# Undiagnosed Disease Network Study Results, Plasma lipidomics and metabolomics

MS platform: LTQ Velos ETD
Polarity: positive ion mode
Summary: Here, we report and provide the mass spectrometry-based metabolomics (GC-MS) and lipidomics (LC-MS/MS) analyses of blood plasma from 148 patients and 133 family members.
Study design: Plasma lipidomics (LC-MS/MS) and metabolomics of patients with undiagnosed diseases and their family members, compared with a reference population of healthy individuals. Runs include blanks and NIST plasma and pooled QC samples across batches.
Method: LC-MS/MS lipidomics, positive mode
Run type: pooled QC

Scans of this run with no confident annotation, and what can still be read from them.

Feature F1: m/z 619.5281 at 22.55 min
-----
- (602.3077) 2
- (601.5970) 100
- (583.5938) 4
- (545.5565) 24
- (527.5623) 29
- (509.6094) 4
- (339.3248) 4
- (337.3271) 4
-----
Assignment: Reads as inorganic or metal-containing ion.

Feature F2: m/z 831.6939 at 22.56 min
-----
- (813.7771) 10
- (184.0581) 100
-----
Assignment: Best ion formula, uncertain: C47H96N2O7P+. A better scan would help confirm this.

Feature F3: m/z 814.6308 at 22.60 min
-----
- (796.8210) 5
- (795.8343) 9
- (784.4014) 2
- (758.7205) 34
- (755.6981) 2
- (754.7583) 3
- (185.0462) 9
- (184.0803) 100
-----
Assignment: Best ion formula, uncertain: C46H89NO8P+. A better scan would help confirm this.

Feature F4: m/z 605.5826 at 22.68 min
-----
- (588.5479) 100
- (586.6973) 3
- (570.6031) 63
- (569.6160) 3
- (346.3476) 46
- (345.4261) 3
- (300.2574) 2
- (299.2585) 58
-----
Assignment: Reads as inorganic or metal-containing ion.

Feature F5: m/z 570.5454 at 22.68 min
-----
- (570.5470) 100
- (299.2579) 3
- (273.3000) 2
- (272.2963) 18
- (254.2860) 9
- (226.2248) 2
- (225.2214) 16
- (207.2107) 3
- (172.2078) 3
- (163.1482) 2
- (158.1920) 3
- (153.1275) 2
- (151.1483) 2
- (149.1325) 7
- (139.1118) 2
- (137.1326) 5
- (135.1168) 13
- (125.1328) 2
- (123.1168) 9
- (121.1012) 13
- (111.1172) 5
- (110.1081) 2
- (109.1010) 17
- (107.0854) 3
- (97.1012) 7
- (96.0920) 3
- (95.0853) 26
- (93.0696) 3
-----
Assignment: By mass alone: 163.1482 C12H19+, 153.1275 C10H17O+, 151.1483 C11H19+, 149.1325 C11H17+, 139.1118 C9H15O+, 137.1326 C10H17+, 135.1168 C10H15+, 125.1328 C9H17+, 123.1168 C9H15+, 121.1012 C9H13+, 111.1172 C8H15+, 109.1010 C8H13+, 107.0854 C8H11+, 97.1012 C7H13+, 95.0853 C7H11+, 93.0696 C7H9+. No formula scored well. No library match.

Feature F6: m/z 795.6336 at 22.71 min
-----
- (795.6354) 2 [C44H89N2NaO6P+ precursor]
- (737.5650) 10
- (736.5614) 36 [C41H80NNaO6P+]
- (613.5726) 25
- (612.5683) 100
- (590.5884) 2
- (572.5759) 3
- (146.9818) 17 [C2H5NaO4P+]
-----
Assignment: Likely formula C44H89N2O6P ([M+Na]+, ion C44H89N2NaO6P+).

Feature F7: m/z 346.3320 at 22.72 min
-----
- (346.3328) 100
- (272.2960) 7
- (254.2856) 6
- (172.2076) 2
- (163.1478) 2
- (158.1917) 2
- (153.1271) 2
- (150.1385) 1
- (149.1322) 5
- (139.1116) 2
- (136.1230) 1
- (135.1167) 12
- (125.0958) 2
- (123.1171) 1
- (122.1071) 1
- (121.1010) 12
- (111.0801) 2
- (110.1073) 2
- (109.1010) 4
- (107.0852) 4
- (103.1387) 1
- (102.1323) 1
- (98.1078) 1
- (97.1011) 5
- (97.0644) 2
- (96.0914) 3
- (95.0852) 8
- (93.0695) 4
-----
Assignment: By mass alone: 139.1116 C9H15O+, 135.1167 C10H15+, 125.0958 C8H13O+, 123.1171 C9H15+, 121.1010 C9H13+, 111.0801 C7H11O+, 109.1010 C8H13+, 107.0852 C8H11+, 97.1011 C7H13+, 97.0644 C6H9O+, 95.0852 C7H11+, 93.0695 C7H9+. Ranked ion formulas (unconfirmed): C20H44NO3+ (score 0.13, explains 73%). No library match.

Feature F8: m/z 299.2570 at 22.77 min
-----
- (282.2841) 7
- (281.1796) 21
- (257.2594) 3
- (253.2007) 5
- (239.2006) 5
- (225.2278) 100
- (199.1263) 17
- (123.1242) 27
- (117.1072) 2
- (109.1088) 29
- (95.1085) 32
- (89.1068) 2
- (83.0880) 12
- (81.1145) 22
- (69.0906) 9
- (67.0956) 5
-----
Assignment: Best ion formula, uncertain: C18H35O3+. A better scan would help confirm this.

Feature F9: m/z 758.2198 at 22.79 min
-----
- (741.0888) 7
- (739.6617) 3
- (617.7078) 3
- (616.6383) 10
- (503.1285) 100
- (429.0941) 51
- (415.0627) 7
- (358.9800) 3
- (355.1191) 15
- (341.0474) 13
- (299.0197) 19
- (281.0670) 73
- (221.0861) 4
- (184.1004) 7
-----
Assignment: Reads as siloxane background ion. A better scan would help confirm this.

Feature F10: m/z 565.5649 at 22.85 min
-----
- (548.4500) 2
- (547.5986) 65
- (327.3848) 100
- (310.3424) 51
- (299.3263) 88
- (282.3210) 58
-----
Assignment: The ion is C36H73N2O2+. A better scan would help confirm this. Much of the strong signal is not assigned to this ion.

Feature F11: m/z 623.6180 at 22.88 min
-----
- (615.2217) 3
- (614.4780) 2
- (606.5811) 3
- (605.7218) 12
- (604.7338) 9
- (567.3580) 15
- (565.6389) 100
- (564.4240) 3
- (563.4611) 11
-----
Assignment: Reads as inorganic or metal-containing ion. A better scan would help confirm this.

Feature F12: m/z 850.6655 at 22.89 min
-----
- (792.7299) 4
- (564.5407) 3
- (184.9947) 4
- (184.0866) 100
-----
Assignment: Best ion formula, uncertain: C50H93NO7P+. A better scan would help confirm this.

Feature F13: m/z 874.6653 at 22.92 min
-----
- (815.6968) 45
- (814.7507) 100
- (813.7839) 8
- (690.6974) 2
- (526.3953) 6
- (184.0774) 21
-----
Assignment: Best ion formula, uncertain: C52H93NO7P+. Much of the strong signal is not assigned to this ion.

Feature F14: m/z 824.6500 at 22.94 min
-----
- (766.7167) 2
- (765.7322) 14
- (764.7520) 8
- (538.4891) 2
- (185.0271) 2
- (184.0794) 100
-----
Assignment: Best ion formula, uncertain: C48H91NO7P+. Much of the strong signal is not assigned to this ion.

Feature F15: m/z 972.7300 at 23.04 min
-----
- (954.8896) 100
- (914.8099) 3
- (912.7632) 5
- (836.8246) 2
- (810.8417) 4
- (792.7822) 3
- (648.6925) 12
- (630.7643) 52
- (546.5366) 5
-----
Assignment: The ion is C54H102NO13+. A better scan would help confirm this.

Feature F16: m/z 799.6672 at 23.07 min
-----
- (781.8343) 16
- (781.2094) 2
- (740.7426) 4
- (739.7275) 13
- (184.1118) 100 [C13H14N+]
-----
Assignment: Likely formula C46H93N2O7P ([M+H-H2O]+, ion C46H92N2O6P+).

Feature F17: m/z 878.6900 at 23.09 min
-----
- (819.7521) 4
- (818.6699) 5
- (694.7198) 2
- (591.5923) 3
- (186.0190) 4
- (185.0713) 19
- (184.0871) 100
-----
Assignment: Best ion formula, uncertain: C52H95NO7P+. The selected precursor is its M+2 isotope peak.

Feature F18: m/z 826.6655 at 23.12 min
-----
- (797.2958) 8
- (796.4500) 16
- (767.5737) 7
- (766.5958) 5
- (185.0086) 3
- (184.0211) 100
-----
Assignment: Best ion formula, uncertain: C48H93NO7P+. A better scan would help confirm this. Much of the strong signal is not assigned to this ion.

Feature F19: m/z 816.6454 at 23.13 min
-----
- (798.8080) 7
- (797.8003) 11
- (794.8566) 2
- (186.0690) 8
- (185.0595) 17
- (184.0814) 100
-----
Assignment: Best ion formula, uncertain: C46H91NO8P+.
